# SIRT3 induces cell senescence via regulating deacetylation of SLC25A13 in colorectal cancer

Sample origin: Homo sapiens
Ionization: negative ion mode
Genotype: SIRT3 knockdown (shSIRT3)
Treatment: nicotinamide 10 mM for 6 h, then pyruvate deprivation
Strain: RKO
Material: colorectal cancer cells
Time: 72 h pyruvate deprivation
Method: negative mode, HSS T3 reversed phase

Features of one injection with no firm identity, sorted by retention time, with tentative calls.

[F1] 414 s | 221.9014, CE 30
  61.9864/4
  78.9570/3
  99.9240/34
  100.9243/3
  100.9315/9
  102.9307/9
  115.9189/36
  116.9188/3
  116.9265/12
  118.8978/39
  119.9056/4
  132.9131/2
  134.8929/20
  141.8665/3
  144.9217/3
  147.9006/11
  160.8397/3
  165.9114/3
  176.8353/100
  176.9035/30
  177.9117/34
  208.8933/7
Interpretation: Reads as inorganic or metal-containing ion.

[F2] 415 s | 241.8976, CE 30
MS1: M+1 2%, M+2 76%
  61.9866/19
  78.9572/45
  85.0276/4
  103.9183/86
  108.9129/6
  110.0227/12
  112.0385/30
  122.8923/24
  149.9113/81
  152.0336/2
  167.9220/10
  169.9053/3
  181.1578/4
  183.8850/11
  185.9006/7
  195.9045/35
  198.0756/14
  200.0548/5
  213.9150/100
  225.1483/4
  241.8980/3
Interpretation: Reads as inorganic or metal-containing ion.

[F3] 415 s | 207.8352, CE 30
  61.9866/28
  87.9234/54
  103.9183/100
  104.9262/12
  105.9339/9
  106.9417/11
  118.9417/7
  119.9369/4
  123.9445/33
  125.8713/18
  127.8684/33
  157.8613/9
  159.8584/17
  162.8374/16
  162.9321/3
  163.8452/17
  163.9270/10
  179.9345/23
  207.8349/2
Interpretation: Reads as inorganic or metal-containing ion. The spectrum may be mixed.

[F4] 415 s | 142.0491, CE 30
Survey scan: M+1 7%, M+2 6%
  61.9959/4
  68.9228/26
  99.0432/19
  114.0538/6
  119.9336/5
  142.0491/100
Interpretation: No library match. No formula scored well. Mass differences fit CO to 114.0538, HNCO to 99.0432.

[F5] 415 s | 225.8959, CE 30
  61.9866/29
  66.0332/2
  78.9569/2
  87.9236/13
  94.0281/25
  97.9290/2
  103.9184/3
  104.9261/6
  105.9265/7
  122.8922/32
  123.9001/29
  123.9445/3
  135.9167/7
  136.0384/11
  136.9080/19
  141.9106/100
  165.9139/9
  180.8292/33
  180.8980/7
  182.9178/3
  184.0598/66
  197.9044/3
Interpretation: Reads as inorganic or metal-containing ion.

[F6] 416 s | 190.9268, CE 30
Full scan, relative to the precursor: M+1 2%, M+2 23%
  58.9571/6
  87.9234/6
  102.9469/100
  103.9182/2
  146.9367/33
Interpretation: Reads as inorganic or metal-containing ion.

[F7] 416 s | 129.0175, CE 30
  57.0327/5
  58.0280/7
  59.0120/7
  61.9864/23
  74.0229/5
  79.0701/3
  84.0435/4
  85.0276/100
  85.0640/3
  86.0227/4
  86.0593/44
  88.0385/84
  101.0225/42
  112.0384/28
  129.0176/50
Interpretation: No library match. No formula scored well. Mass differences fit CO to 101.0225, CO2 to 85.0276. The spectrum may be mixed.

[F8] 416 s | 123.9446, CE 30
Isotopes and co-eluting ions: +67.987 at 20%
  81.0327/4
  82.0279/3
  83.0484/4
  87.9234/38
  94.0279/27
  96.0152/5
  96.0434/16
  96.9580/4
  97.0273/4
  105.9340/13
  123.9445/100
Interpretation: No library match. No formula scored well. Mass differences fit H2O to 105.9340, 2 H2O to 87.9234.

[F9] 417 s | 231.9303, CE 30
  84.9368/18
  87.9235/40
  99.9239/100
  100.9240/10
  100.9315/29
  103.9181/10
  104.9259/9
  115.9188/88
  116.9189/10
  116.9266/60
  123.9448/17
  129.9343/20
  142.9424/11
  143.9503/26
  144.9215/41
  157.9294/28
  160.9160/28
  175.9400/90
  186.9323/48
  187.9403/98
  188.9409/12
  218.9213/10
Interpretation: Reads as inorganic or metal-containing ion.

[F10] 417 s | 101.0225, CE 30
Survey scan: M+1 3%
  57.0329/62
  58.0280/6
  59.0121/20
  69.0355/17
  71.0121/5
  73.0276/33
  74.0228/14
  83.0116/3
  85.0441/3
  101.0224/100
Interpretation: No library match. No formula scored well. Mass differences fit CO to 73.0276, C2H2O to 59.0121, CO2 to 57.0329.

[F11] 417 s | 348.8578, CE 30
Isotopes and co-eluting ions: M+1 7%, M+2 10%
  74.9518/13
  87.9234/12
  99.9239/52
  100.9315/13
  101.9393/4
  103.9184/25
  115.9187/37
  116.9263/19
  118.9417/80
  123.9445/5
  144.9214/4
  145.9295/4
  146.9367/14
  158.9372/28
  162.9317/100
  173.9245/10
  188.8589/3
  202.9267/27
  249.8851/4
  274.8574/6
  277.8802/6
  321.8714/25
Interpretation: Reads as inorganic or metal-containing ion.

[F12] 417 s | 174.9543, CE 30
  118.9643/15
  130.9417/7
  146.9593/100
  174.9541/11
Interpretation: Probably not a sample metabolite as such: calcium adduct ion, CaC3H3O6-.

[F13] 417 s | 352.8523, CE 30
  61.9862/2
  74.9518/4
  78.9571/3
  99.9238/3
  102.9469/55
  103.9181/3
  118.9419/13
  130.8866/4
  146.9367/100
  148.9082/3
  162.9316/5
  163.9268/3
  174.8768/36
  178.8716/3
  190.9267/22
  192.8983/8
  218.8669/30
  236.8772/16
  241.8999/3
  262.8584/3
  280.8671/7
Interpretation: Reads as inorganic or metal-containing ion.

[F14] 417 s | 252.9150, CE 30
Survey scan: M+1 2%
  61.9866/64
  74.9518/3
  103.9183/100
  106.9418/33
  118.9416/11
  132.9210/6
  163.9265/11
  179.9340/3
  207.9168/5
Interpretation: Reads as inorganic or metal-containing ion.

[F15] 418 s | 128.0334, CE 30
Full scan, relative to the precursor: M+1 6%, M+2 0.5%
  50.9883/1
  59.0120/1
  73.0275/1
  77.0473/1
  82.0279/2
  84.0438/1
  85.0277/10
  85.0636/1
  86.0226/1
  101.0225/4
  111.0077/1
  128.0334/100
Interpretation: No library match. No formula scored well. Mass differences fit HCN to 101.0225, C2H2O to 86.0226, HNCO to 85.0277, CH2O2 to 82.0279.

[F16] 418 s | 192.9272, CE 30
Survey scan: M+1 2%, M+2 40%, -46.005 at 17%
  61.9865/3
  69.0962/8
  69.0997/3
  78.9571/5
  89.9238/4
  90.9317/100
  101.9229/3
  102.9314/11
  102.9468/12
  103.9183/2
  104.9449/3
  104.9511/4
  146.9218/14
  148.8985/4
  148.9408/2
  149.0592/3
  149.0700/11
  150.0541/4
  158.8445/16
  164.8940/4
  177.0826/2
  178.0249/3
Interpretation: Reads as inorganic or metal-containing ion.

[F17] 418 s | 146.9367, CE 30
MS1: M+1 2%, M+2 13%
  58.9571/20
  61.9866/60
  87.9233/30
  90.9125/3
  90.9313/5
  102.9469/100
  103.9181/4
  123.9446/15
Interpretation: Reads as inorganic or metal-containing ion.

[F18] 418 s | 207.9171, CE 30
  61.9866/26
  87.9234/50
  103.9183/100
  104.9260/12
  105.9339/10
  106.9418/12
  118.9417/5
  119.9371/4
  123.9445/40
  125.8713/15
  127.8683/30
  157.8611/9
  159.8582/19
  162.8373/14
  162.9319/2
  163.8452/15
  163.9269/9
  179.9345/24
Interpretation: Reads as inorganic or metal-containing ion. A better scan would help confirm this. The spectrum may be mixed.

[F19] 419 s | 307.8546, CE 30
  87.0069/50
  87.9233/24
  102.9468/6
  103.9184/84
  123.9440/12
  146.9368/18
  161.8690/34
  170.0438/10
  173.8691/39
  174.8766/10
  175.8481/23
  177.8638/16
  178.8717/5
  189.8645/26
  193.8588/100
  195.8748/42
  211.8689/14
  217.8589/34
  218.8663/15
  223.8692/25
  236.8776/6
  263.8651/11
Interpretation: Reads as inorganic or metal-containing ion.

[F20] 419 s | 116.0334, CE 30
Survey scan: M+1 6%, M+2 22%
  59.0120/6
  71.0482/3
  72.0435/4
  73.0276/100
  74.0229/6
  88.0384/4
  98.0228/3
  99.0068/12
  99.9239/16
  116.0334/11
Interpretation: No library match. No formula scored well. Mass differences fit NH3 to 99.0068, HNCO to 73.0276.

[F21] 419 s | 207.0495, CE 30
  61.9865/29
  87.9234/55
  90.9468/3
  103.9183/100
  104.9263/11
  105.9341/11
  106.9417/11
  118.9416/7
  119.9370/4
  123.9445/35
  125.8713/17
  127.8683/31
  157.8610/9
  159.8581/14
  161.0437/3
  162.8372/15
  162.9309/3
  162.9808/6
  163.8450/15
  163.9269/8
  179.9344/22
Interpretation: Reads as inorganic or metal-containing ion. The spectrum may be mixed.

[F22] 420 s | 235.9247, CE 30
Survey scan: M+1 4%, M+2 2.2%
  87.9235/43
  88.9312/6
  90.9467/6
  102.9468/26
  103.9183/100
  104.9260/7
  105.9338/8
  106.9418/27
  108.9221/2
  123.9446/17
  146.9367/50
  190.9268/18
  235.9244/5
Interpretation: Reads as inorganic or metal-containing ion.
